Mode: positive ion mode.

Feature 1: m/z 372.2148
['372.2145': 100 "precursor" | '341.1720': 4 "C19H26NaO4+ (loss of CH5N)" | '227.0927': 3 "C12H14NNaO2+•" | '226.0896': 3 | '147.0652': 4 "C6H11O4+" | '129.0547': 3 "C6H9O3+" | '123.1169': 3 "C9H15+" | '116.1070': 14 "C6H14NO+" | '95.0342': 5 "C2H7O4+" | '81.0699': 2 "C6H9+"]
C20H31NNaO4+; most likely C20H31NO4 as [M+Na]+. No structure assigned. Estimated probability 0.76. RT = 252 s

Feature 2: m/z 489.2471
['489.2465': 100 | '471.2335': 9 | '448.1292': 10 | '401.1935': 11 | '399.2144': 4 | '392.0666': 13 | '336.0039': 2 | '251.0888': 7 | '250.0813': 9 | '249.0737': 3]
C25H38NaO8+; most likely C25H38O8 as [M+Na]+. No structure assigned. RT = 258 s

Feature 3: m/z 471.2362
['471.2354': 100 "precursor" | '453.2266': 2 "C25H34NaO6+ (loss of H2O)" | '435.2576': 3 | '424.2670': 2 | '423.2645': 4 | '216.1315': 3 | '215.1279': 20 "C11H19O4+" | '192.0759': 4 | '191.0681': 5 "C9H12NaO3+" | '111.0804': 2 "C7H11O+"]
Tentative composition C25H36NaO7+. Estimated probability 0.59. RT = 249 s

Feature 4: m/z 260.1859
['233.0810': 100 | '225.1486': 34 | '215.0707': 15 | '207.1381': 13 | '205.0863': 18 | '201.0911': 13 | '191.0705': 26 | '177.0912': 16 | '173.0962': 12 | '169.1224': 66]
Ion formula C13H26NO4+; adduct and structure open. This scan alone may not settle the call. Much of the strong signal is not assigned to this ion. RT = 245 s

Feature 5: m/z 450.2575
['450.2572': 100 "precursor" | '378.2367': 5 "C18H33N3NaO4+ (loss of C3H4O2)" | '337.1736': 5 "C15H26N2NaO5+" | '319.1628': 43 "C15H24N2NaO4+" | '247.1420': 6 "C12H20N2NaO2+" | '224.0895': 12 "C9H15NNaO4+" | '206.0790': 6 "C9H13NNaO3+" | '204.0757': 5 "C10H13NaO3+•" | '184.0970': 15 "C9H14NO3+" | '156.1020': 7 "C8H14NO2+"]
Tentative composition C21H37N3NaO6+. Estimated probability 0.59. RT = 254 s

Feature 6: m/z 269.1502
['269.1488': 24 "precursor" | '251.0847': 15 | '241.1549': 100 "C12H21N2O3+ (loss of CO)" | '223.1443': 43 "C12H19N2O2+ (loss of CH2O2)" | '223.1086': 14 "C11H15N2O3+ (loss of C2H6O)" | '195.1495': 63 "C11H19N2O+ (loss of C2H2O3)" | '138.0188': 50 "C6H4NO3+" | '132.1021': 30 "C6H14NO2+" | '96.0809': 28 "C6H10N+" | '86.0965': 36 "C5H12N+"]
C13H21N2O4+; most likely C13H20N2O4 as [M+H]+. No structure assigned. This scan alone may not settle the call. Estimated probability 0.85. RT = 239 s.
Chance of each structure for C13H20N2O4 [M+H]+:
  Gramipiperazine B, CCC(C)C1NC(=O)C2CCCC(C(=O)O)N2C1=O: 0.20
  something else: 0.80

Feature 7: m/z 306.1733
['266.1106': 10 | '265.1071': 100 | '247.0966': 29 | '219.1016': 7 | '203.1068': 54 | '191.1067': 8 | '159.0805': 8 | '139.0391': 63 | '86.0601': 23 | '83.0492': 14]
By mass alone: 86.0601 C4H8NO+, 83.0492 C5H7O+. RT = 257 s

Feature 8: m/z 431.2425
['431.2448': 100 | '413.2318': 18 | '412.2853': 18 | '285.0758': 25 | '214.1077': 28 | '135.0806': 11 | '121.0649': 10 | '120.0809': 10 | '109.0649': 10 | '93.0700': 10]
Precursor loses H2O to 413.2318. By mass alone: 135.0806 C9H11O+, 121.0649 C8H9O+, 120.0809 C8H10N+, 109.0649 C7H9O+, 93.0700 C7H9+. Often a marker: 120.0809 (phenylalanine immonium); isomers are possible. RT = 259 s

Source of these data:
Source: Alternaria
Mass spectrometer: Q Exactive
Method: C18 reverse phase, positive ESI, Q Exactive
Extract: ethyl acetate
Material: fungal culture extract
Time: 3 weeks
Dataset: Chemical and Genetic Fungal Diversity
Keywords: LCMS, ALTERNARIA
MassIVE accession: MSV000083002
